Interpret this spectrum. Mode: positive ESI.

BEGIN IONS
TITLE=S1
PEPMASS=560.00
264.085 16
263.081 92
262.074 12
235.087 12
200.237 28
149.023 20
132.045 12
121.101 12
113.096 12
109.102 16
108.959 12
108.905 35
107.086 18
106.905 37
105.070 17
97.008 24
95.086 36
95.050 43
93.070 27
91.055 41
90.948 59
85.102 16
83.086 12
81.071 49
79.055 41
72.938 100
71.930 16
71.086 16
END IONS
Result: Likely inorganic or metal-containing ion. A better scan would help confirm this. (p = 0.78). Retention time: 1479 s.

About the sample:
Instrument: Q Exactive
Study: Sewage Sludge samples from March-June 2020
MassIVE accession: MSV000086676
